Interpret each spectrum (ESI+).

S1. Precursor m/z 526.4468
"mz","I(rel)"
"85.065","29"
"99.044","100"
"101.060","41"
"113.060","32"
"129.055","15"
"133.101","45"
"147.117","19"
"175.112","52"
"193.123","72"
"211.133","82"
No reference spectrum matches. Ranked ion formulas (unconfirmed): C31H60NO5+, score 0.75. If C31H60NO5+: assigned ions: 211.133 C12H19O3+, 193.123 C12H17O2+, 175.112 C12H15O+, 147.117 C11H15+, 133.101 C10H13+, 129.055 C6H9O3+, 113.060 C6H9O2+, 101.060 C5H9O2+, 99.044 C5H7O2+, 85.065 C5H9O+. Retention time: 363 s.

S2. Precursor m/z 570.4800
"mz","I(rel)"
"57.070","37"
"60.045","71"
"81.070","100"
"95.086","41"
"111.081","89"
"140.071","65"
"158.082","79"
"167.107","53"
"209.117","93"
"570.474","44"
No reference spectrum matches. No formula scored well. Low-mass fragments fit 95.086 C7H11+, 81.070 C6H9+, 60.045 C2H6NO+, 57.070 C4H9+. Retention time: 367 s.

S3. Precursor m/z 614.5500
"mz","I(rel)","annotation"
"57.070","66","C4H9+"
"69.070","63","C5H9+"
"81.070","100","C6H9+"
"83.086","90","C6H11+"
"87.044","59","C4H7O2+"
"95.086","82","C7H11+"
"97.101","79","C7H13+"
"109.101","67","C8H13+"
"299.258","63","C18H35O3+"
"411.363","85","C27H48NaO+"
Likely the lipid Cer 38:2;O2 (C38H73NO3, [M+Na]+). This ion alone may not settle the call. Retention time: 352 s.

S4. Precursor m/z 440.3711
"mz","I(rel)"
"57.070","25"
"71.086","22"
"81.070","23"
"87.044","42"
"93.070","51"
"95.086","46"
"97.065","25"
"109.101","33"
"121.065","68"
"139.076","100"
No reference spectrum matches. Ranked ion formulas (unconfirmed): C26H50NO4+, score 0.47. Low-mass fragments fit 109.101 C8H13+, 95.086 C7H11+, 93.070 C7H9+, 87.044 C4H7O2+, 81.070 C6H9+, 71.086 C5H11+, 57.070 C4H9+. Retention time: 355 s.

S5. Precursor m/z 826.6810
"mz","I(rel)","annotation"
"81.070","4","C6H9+"
"95.086","5","C7H11+"
"252.269","16","C17H34N+"
"264.269","100","C18H34N+"
"265.272","15",""
"282.279","8","C18H36NO+"
"628.604","7","C42H78NO2+"
Likely the lipid HexCer 42:2;O3 (C48H91NO9, [M+H]+). Retention time: 349 s.

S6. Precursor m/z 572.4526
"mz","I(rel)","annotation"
"57.070","51","C4H9+"
"71.086","46","C5H11+"
"81.070","49","C6H9+"
"95.086","57","C7H11+"
"99.044","100","C5H7O2+"
"109.101","34","C8H13+"
"165.091","55","C10H13O2+"
"183.102","49","C10H15O3+"
"207.102","89","C12H15O3+"
"225.113","33","C12H17O4+"
Ion formula probably C32H62NO7+. Retention time: 355 s.

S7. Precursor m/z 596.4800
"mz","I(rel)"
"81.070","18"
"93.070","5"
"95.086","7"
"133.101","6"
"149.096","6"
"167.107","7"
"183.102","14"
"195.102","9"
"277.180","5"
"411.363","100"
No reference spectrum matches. Ranked ion formulas (unconfirmed): C35H67NO4P+, score 0.17. Low-mass fragments fit 133.101 C10H13+, 95.086 C7H11+, 93.070 C7H9+, 81.070 C6H9+. Retention time: 364 s.

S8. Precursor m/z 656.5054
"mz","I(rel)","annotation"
"57.070","40","C4H9+"
"59.050","69","C3H7O+"
"60.045","100",""
"71.086","45","C5H11+"
"81.070","71","C6H9+"
"93.070","39","C7H9+"
"95.086","51","C7H11+"
"99.044","63","C5H7O2+"
"411.364","87",""
"412.367","44",""
Ion formula probably C37H70NO8+. This scan alone may not settle the call. Retention time: 364 s.

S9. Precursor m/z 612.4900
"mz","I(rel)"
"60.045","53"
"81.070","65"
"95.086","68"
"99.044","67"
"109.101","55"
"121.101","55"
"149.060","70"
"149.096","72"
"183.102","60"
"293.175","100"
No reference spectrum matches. No formula scored well. Low-mass fragments fit 121.101 C9H13+, 109.101 C8H13+, 95.086 C7H11+, 81.070 C6H9+, 60.045 C2H6NO+. Retention time: 363 s.

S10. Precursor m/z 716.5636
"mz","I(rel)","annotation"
"81.070","4","C6H9+"
"95.086","5","C7H11+"
"252.269","20","C17H34N+"
"264.269","100","C18H34N+"
"265.272","17",""
"282.279","6","C18H36NO+"
"369.352","6","C27H45+"
"518.494","11","C34H64NO2+"
"519.496","5",""
"536.503","5","C34H66NO3+"
Likely the lipid HexCer 34:1;O3 (C40H77NO9, [M+H]+). Retention time: 363 s.

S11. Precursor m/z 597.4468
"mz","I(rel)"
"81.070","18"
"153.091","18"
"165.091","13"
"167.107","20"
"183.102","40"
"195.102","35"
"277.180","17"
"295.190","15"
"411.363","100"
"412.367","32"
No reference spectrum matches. No formula scored well. Low-mass fragments fit 81.070 C6H9+. Retention time: 366 s.

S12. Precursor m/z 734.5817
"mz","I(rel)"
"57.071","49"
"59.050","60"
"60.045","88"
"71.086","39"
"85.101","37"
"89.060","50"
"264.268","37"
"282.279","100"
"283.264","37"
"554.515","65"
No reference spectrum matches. Ranked ion formulas (unconfirmed): C40H80NO10+, score 0.22. Low-mass fragments fit 89.060 C4H9O2+, 85.101 C6H13+, 71.086 C5H11+, 60.045 C2H6NO+, 59.050 C3H7O+, 57.071 C4H9+. Possible markers: 89.060 (polyethylene glycol unit). Retention time: 354 s.

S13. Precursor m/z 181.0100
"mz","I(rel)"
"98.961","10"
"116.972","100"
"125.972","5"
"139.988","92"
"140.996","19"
Reads as inorganic or metal-containing ion. This scan alone may not settle the call. Retention time: 351 s.

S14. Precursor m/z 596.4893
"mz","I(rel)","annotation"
"81.070","68","C6H9+"
"95.086","100","C7H11+"
"133.101","50","C10H13+"
"137.096","97","C9H13O+"
"195.102","52","C11H15O3+"
"266.285","54","C18H36N+"
"284.294","83","C18H38NO+"
"312.326","58","C20H42NO+"
"578.587","96",""
"579.590","49",""
Composition C35H66NO6+; not identified further. This scan alone may not settle the call. Retention time: 352 s.

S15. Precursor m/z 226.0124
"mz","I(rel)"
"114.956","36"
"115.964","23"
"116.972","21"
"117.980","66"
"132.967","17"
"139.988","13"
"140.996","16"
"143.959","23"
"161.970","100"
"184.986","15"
Reads as inorganic or metal-containing ion. Retention time: 359 s.

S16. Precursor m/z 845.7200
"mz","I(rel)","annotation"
"59.050","23","C3H7O+"
"60.045","29","C2H6NO+"
"81.070","15","C6H9+"
"95.086","12","C7H11+"
"252.269","17","C17H34N+"
"262.253","15","C18H32N+"
"264.268","100","C18H34N+"
"265.273","16",""
"280.263","12","C18H34NO+"
"602.587","12",""
A weak lead: HexCer 42:1;O3, C48H93NO9, [M+NH4]+. Retention time: 358 s.

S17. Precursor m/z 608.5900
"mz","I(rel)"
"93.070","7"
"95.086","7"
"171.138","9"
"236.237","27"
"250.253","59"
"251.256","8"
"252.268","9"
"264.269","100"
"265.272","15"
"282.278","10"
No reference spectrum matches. No formula scored well. Low-mass fragments fit 95.086 C7H11+, 93.070 C7H9+. Retention time: 353 s.

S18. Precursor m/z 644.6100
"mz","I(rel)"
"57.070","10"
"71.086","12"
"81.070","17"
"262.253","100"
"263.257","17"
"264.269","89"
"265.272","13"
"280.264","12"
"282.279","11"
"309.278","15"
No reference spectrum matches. No formula scored well. Low-mass fragments fit 81.070 C6H9+, 71.086 C5H11+, 57.070 C4H9+. Retention time: 361 s.

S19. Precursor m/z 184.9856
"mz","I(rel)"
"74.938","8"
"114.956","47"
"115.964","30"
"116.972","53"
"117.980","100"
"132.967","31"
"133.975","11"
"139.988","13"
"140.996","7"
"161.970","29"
Reads as inorganic or metal-containing ion. Retention time: 349 s.

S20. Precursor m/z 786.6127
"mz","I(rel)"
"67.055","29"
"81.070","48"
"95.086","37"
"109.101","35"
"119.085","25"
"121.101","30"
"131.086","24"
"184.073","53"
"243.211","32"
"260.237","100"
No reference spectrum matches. No formula scored well. Low-mass fragments fit 131.086 C10H11+, 121.101 C9H13+, 119.085 C9H11+, 109.101 C8H13+, 95.086 C7H11+, 81.070 C6H9+, 67.055 C5H7+. Retention time: 354 s.

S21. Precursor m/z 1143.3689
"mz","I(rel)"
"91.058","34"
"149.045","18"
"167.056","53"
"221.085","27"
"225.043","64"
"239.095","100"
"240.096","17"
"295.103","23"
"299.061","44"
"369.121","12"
Reads as siloxane background ion. Retention time: 365 s.

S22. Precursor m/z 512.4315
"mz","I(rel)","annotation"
"85.065","34","C5H9O+"
"99.044","100","C5H7O2+"
"101.060","42","C5H9O2+"
"113.060","36","C6H9O2+"
"129.055","17","C6H9O3+"
"133.101","46","C10H13+"
"147.117","19","C11H15+"
"175.112","57","C12H15O+"
"193.123","78","C12H17O2+"
"211.133","84","C12H19O3+"
C30H58NO5+; most likely C30H54O5 as [M+NH4]+. No structure assigned. Retention time: 353 s.

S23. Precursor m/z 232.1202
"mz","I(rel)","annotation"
"83.061","43","C4H7N2+"
"107.060","15","C6H7N2+"
"121.957","5",""
"123.973","9",""
"130.025","6",""
"148.087","26","C8H10N3+ loss of C3H4N2O"
"150.066","100","C7H8N3O+ loss of C4H6N2"
"151.070","5",""
"167.962","17",""
"232.120","48","precursor"
C11H14N5O+; most likely C11H13N5O as [M+H]+. No structure assigned. Retention time: 362 s.

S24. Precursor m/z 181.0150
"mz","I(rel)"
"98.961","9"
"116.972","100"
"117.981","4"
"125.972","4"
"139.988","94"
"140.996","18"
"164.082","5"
Reads as inorganic or metal-containing ion. Retention time: 362 s.

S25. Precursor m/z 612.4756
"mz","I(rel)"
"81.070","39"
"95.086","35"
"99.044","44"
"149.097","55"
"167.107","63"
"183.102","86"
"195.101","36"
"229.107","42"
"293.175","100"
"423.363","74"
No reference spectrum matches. No formula scored well. Low-mass fragments fit 95.086 C7H11+, 81.070 C6H9+. Retention time: 357 s.

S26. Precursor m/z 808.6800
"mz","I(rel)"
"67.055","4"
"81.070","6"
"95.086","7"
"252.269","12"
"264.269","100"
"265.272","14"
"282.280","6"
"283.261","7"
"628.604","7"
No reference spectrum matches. No formula scored well. Low-mass fragments fit 95.086 C7H11+, 81.070 C6H9+. Retention time: 351 s.

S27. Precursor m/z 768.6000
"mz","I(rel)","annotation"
"67.055","20","C5H7+"
"81.070","24","C6H9+"
"82.065","21","C5H8N+"
"95.086","24","C7H11+"
"109.101","18","C8H13+"
"159.117","16","C12H15+"
"243.211","43","C18H27+"
"260.237","100","C18H30N+"
"261.243","16",""
"328.322","18","C20H42NO2+"
A weak lead: HexCer 38:3;O3, C44H81NO9, [M+H]+. Retention time: 353 s.

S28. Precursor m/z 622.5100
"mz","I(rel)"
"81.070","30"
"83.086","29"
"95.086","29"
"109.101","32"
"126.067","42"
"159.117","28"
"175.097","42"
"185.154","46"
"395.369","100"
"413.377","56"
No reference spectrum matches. No formula scored well. Low-mass fragments fit 159.117 C12H15+, 109.101 C8H13+, 95.086 C7H11+, 83.086 C6H11+, 81.070 C6H9+. Retention time: 354 s.

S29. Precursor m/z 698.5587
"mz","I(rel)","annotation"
"81.070","7","C6H9+"
"93.070","5","C7H9+"
"94.065","7","C6H8N+"
"95.086","7","C7H11+"
"119.086","11","C9H11+"
"250.253","5","C17H32N+"
"262.253","100","C18H32N+"
"263.256","17",""
"280.263","10","C18H34NO+"
"518.491","10","C34H64NO2+"
A weak lead: HexCer 34:2;O2, C40H75NO8, [M+H]+. Retention time: 359 s.

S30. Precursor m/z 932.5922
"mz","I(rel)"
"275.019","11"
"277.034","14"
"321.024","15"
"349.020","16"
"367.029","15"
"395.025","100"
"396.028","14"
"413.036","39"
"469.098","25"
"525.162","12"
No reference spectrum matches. No formula scored well. Retention time: 360 s.

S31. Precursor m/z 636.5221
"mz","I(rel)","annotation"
"57.070","13","C4H9+"
"81.070","16","C6H9+"
"95.086","14","C7H11+"
"97.101","13","C7H13+"
"159.117","21","C12H15+"
"189.112","25","C9H17O4+"
"395.368","100",""
"396.370","28",""
"413.378","43","C29H49O+"
"414.383","15",""
Ion formula probably C38H70NO6+. Retention time: 361 s.

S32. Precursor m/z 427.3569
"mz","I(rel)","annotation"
"81.070","24","C6H9+"
"95.086","20","C7H11+"
"109.101","18","C8H13+"
"123.117","10","C9H15+"
"173.096","76","C12H13O+"
"174.100","12",""
"269.190","25","C19H25O+"
"409.347","100","C29H45O+ loss of H2O"
"410.351","36",""
"427.357","15","precursor"
C29H47O2+; most likely C29H46O2 as [M+H]+. No structure assigned. Likely class: Steroids and steroid derivatives. Retention time: 356 s.

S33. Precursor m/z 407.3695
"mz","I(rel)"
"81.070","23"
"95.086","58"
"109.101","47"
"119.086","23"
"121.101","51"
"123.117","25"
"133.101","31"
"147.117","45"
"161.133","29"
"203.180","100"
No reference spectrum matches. Ranked ion formulas (unconfirmed): C30H47+, score 0.16. Low-mass fragments fit 161.133 C12H17+, 147.117 C11H15+, 133.101 C10H13+, 123.117 C9H15+, 121.101 C9H13+, 119.086 C9H11+, 109.101 C8H13+, 95.086 C7H11+, 81.070 C6H9+. Retention time: 360 s.

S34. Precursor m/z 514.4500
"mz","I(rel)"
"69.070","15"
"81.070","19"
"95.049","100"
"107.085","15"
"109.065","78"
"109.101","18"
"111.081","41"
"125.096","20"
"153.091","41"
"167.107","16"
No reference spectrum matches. Ranked ion formulas (unconfirmed): C30H60NO5+, score 0.36. Low-mass fragments fit 109.101 C8H13+, 107.085 C8H11+, 81.070 C6H9+, 69.070 C5H9+. Retention time: 364 s.

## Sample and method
Sample origin: Homo sapiens
Acquired on: Q Exactive
Study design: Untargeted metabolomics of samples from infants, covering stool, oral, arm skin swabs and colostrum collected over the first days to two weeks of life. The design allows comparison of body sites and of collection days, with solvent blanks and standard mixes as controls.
Extract: ethanol-water (9:1)
Time: day 6
Material: feces
Method: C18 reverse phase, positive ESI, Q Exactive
